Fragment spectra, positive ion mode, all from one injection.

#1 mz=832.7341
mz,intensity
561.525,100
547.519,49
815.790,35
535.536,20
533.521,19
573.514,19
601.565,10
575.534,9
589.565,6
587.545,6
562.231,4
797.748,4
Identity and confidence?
Best ion formula, uncertain: C52H98NO6+. This scan alone may not settle the call. Eluted at 68.3 min.

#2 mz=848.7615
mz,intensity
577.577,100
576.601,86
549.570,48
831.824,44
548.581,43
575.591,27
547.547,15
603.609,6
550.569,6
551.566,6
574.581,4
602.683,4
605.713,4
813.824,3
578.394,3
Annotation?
The ion is C53H102NO6+. This scan alone may not settle the call. Eluted at 68.8 min.

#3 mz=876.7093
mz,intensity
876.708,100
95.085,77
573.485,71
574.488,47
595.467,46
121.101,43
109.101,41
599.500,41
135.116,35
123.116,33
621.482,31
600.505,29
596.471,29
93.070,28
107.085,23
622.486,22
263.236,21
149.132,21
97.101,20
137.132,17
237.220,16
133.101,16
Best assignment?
Best ion formula, uncertain: C55H96NaO6+. Eluted at 68.2 min.

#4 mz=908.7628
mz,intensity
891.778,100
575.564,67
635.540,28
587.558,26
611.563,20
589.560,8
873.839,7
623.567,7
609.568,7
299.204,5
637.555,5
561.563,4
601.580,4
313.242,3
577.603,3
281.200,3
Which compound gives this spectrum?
Peaks explained: 637.555 C43H73O3+, 635.540 C43H71O3+, 587.558 C36H75O5+. Best ion formula, uncertain: C58H102NO6+. Confidence 0.71. Eluted at 68.5 min.

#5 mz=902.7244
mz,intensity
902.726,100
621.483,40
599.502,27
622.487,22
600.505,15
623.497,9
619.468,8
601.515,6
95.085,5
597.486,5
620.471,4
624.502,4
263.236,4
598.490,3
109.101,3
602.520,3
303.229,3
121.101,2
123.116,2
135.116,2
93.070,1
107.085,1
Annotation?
Best ion formula, uncertain: C57H98NaO6+. Eluted at 68.4 min.

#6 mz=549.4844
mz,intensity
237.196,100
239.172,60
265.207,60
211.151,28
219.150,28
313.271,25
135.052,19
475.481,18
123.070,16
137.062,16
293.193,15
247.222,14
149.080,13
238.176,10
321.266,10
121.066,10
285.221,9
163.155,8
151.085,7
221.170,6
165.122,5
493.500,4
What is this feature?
The ion is C35H65O4+. This scan alone may not settle the call. Much of the strong signal is not assigned to this ion. Eluted at 68.7 min.

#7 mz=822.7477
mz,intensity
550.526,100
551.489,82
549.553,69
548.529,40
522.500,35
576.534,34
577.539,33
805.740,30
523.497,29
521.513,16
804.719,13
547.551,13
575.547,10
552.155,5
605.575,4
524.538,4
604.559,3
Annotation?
The ion is C51H100NO6+. This scan alone may not settle the call. Eluted at 68.6 min.

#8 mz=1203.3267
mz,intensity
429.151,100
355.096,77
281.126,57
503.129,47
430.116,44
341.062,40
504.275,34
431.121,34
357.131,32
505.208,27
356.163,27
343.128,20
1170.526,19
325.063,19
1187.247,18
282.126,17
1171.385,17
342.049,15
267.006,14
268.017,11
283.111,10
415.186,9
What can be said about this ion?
Likely siloxane background ion. This scan alone may not settle the call. Confidence 0.93. Eluted at 68.8 min.

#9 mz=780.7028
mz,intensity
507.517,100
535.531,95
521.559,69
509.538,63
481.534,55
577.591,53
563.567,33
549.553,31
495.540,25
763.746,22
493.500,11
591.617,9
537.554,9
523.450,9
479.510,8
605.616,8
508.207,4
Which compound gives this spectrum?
Best ion formula, uncertain: C48H94NO6+. Eluted at 68.2 min.

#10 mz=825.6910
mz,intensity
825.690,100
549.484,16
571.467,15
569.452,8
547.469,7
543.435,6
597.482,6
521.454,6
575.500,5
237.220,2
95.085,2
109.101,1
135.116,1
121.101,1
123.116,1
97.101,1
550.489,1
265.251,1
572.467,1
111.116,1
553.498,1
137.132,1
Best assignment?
Best ion formula, uncertain: C51H94NaO6+. Eluted at 68.7 min.

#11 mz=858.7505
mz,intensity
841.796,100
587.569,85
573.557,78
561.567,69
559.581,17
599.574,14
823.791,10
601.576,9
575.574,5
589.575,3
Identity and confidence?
Best ion formula, uncertain: C54H100NO6+. This scan alone may not settle the call. Eluted at 68.5 min.

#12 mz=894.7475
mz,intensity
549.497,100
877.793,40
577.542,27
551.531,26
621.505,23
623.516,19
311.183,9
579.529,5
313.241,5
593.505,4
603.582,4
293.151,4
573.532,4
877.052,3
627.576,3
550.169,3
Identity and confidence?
The ion is C57H100NO6+. This scan alone may not settle the call. Eluted at 68.7 min.

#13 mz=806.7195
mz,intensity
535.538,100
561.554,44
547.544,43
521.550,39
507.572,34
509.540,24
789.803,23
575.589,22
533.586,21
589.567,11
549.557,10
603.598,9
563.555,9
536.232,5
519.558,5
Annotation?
The ion is C50H96NO6+. This scan alone may not settle the call. Eluted at 68.2 min.

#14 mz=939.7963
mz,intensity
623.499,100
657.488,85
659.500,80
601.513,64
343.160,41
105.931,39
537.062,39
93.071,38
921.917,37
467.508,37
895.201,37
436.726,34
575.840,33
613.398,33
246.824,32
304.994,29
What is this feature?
Best ion formula, uncertain: C60H107O7+. Eluted at 68.5 min.

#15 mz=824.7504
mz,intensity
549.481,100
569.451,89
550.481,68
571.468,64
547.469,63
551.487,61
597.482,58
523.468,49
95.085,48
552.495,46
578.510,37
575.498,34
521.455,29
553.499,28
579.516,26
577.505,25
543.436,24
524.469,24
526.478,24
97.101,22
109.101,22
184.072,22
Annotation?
Small ions: 109.101 C8H13+, 97.101 C7H13+, 95.085 C7H11+. Formula: undetermined. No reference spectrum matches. Eluted at 68.9 min.

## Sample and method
Sample origin: Mus musculus
Mass spectrometer: LTQ Orbitrap Velos Pro
Material: lung
Method: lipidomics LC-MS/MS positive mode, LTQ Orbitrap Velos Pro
Time: 2 days
Study: Mouse lung lipidomics response to a wild type infectious clone of H7N9 Influenza virus and mutants
